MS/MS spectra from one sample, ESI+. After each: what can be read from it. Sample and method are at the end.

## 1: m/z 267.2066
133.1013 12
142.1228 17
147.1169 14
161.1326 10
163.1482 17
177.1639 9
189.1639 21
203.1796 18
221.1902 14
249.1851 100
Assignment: The ion is C15H27N2O2+. This scan alone may not settle the call. It comes off at 9.1 min.

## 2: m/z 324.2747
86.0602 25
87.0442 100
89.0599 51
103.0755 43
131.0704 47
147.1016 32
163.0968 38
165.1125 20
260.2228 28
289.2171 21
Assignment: Tentative composition C16H38NO5+. Another ion of the same compound would help confirm this. Confidence 0.71. It comes off at 10.6 min.

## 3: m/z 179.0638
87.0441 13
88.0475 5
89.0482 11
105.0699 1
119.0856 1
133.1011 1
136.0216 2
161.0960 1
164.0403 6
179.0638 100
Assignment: Tentative composition C9H11N2S+. This spectrum alone may not be enough to confirm it. It comes off at 4.4 min.

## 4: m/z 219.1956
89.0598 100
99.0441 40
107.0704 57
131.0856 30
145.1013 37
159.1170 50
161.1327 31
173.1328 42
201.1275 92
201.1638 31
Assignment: Ion C12H27O3+, likely [M+H]+ of C12H26O3; structure open. It comes off at 9.6 min.

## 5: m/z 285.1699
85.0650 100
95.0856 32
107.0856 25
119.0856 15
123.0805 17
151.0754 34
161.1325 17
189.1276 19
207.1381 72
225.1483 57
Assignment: Assigned ions: 225.1483 C13H21O3+, 207.1381 C13H19O2+, 85.0650 C5H9O+. Ion C15H25O5+, likely [M+H]+ of C15H24O5; structure open. Confidence 0.85. It comes off at 6.9 min.

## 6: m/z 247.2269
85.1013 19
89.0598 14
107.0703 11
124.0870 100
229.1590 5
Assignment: Fragment formulas: 107.0703 C4H11O3+, 85.1013 C6H13+. Ion C14H31O3+, likely [M+H]+ of C14H30O3; structure open. It comes off at 10.3 min.

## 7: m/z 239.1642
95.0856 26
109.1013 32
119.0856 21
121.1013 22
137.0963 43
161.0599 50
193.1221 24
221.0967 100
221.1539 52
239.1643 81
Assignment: Main product ions: 221.1539 C14H21O2+, 137.0963 C9H13O+. Ion C14H23O3+, likely [M+H]+ of C14H22O3; structure open. Confidence 0.91. It comes off at 9.2 min.

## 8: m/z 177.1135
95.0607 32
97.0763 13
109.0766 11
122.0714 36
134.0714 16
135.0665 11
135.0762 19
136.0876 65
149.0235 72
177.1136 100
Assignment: Fragment formulas: 136.0876 C7H10N3+, 122.0714 C6H8N3+, 95.0607 C5H7N2+. The ion is C9H13N4+. Confidence 1.00. It comes off at 11.7 min.

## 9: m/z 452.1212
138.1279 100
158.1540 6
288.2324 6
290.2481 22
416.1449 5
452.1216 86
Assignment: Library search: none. No confident formula. By mass alone: 158.1540 C9H20NO+, 138.1279 C9H16N+. It comes off at 8.2 min.

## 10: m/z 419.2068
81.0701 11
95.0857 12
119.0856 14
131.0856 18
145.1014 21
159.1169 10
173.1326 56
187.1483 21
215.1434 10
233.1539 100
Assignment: Main product ions: 233.1539 C15H21O2+, 187.1483 C14H19+, 173.1326 C13H17+, 145.1014 C11H13+, 131.0856 C10H11+, 119.0856 C9H11+. Ion C23H31O7+, likely [M+H]+ of C23H30O7; structure open. Confidence 0.73. It comes off at 9.1 min.

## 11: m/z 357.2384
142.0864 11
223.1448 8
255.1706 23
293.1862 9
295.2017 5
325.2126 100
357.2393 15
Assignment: Peaks explained: 325.2126 C17H29N2O4+, 255.1706 C13H23N2O3+. Ion C18H33N2O5+, likely [M+H]+ of C18H32N2O5; structure open. Confidence 0.90. It comes off at 9.9 min.

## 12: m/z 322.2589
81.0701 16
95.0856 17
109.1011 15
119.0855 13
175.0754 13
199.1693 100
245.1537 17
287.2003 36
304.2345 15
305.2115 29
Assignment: Tentative composition C16H36NO5+. This spectrum alone may not be enough to confirm it. Some main peaks are unassigned, so the spectrum may be mixed. It comes off at 10.2 min.

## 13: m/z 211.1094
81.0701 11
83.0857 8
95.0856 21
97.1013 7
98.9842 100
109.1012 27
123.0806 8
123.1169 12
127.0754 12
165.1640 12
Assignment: Assigned ions: 123.0806 C8H11O+, 109.1012 C8H13+, 98.9842 H4O4P+, 95.0856 C7H11+, 83.0857 C6H11+, 81.0701 C6H9+. Ion C8H20O4P+, likely [M+H]+ of C8H19O4P; structure open. Confidence 0.79. It comes off at 10.3 min.

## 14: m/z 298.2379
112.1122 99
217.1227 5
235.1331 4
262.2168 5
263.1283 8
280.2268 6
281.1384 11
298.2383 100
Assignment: Assigned ions: 280.2268 C17H30NO2+, 262.2168 C17H28NO+, 112.1122 C7H14N+. Tentative composition C17H32NO3+. Confidence 0.64. It comes off at 6.0 min.

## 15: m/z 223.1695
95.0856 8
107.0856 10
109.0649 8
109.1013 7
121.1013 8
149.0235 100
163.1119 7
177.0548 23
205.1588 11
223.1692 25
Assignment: Fragments: 205.1588 C14H21O+, 121.1013 C9H13+, 107.0856 C8H11+, 95.0856 C7H11+. The ion is C14H23O2+. Some main peaks are unassigned, so the spectrum may be mixed. It comes off at 9.5 min.

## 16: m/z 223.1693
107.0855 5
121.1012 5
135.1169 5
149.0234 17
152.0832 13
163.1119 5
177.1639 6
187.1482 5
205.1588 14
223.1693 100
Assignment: Assigned ions: 205.1588 C14H21O+, 187.1482 C14H19+, 177.1639 C13H21+. Ion C14H23O2+, likely [M+H]+ of C14H22O2; structure open. Confidence 0.97. It comes off at 10.1 min.

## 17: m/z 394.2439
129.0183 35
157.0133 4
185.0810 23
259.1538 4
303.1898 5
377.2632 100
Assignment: Assigned ions: 259.1538 C13H23O5+, 185.0810 C9H13O4+, 129.0183 C5H5O4+. Ion C18H36NO8+, likely [M+NH4]+ of C18H32O8; structure open. Some main peaks are unassigned, so the spectrum may be mixed. It comes off at 9.5 min.

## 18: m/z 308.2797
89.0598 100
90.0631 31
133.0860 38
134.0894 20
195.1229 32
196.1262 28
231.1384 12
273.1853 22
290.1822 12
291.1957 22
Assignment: Tentative composition C16H38NO4+. This spectrum alone may not be enough to confirm it. It comes off at 9.6 min.

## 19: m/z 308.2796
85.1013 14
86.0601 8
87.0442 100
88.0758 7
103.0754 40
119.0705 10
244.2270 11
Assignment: Tentative composition C16H38NO4+. This spectrum alone may not be enough to confirm it. Confidence 0.78. It comes off at 11.1 min.
Candidates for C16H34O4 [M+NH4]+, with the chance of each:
- 2-[2-(2-decoxyethoxy)ethoxy]ethanol, CCCCCCCCCCOCCOCCOCCO: 28%
- 2-[2-(2-decan-2-yloxyethoxy)ethoxy]ethanol, CCCCCCCCC(C)OCCOCCOCCO: 13%
- not listed: 59%

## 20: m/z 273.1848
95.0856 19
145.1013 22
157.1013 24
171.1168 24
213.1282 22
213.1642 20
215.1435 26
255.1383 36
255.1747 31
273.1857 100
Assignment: Main product ions: 255.1747 C18H23O+, 215.1435 C15H19O+, 213.1282 C15H17O+, 171.1168 C13H15+, 157.1013 C12H13+, 145.1013 C11H13+. The ion is C18H25O2+. Confidence 1.00. It comes off at 9.4 min.

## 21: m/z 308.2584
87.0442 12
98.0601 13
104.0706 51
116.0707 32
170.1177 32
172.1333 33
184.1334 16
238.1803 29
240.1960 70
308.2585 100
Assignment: Tentative composition C19H34NO2+. Confidence 0.80. It comes off at 6.7 min.

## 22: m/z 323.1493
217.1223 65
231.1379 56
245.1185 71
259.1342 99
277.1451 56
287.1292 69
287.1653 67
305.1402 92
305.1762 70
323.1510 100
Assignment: Fragments: 231.1379 C15H19O2+, 217.1223 C14H17O2+. Ion C17H23O6+, likely [M+H]+ of C17H22O6; structure open. Confidence 0.90. It comes off at 5.7 min.

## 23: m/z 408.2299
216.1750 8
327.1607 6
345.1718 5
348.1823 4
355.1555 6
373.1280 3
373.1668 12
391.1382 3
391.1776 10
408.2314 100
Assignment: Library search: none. No confident formula. It comes off at 6.1 min.

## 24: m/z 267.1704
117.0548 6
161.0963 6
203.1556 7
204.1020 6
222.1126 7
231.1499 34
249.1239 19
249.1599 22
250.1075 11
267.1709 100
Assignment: Main product ions: 249.1599 C14H21N2O2+, 231.1499 C14H19N2O+, 222.1126 C12H16NO3+, 204.1020 C12H14NO2+, 161.0963 C11H13O+, 117.0548 C5H9O3+. Ion C14H23N2O3+, likely [M+H]+ of C14H22N2O3; structure open. Confidence 0.86. It comes off at 3.4 min.

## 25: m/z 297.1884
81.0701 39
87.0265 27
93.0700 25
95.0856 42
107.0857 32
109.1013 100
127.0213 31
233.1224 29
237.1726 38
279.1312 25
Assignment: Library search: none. Ranked ion formulas (unconfirmed): C17H29O2S+ 0.40. By mass alone: 109.1013 C8H13+, 95.0856 C7H11+, 81.0701 C6H9+. It comes off at 5.2 min.

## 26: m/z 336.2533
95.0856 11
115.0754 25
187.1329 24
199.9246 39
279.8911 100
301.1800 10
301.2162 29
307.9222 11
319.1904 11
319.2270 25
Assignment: Fragments: 319.2270 C20H31O3+, 301.2162 C20H29O2+, 115.0754 C6H11O2+. Ion C20H34NO3+, likely [M+NH4]+ of C20H30O3; structure open. Some main peaks are unassigned, so the spectrum may be mixed. It comes off at 9.8 min.

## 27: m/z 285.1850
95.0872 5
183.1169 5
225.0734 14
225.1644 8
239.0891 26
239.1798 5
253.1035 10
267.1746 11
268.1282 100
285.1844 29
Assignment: Main product ions: 267.1746 C19H23O+, 239.1798 C18H23+, 225.1644 C17H21+. Tentative composition C19H25O2+. It comes off at 10.4 min.

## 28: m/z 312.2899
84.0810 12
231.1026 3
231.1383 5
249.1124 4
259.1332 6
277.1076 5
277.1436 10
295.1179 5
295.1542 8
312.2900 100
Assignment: Tentative composition C19H38NO2+. It comes off at 5.8 min.

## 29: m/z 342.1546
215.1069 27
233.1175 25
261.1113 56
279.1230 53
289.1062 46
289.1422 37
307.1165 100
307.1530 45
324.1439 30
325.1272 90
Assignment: Assigned ions: 324.1439 C16H22NO6+, 279.1230 C15H19O5+, 233.1175 C14H17O3+, 215.1069 C14H15O2+. The ion is C16H24NO7+. Confidence 1.00. It comes off at 4.7 min.

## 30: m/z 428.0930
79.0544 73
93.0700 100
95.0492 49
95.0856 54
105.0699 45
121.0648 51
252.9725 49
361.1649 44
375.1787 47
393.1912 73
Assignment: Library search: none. No confident formula. By mass alone: 95.0856 C7H11+, 93.0700 C7H9+, 79.0544 C6H7+. It comes off at 7.6 min.

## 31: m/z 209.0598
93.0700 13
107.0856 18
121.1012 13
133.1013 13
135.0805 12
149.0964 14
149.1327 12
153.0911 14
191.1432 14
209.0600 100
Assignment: Tentative composition C14H9O2+. It comes off at 9.4 min.

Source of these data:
Source given for the study: environmental samples
Mass spectrometer: Q Exactive
Study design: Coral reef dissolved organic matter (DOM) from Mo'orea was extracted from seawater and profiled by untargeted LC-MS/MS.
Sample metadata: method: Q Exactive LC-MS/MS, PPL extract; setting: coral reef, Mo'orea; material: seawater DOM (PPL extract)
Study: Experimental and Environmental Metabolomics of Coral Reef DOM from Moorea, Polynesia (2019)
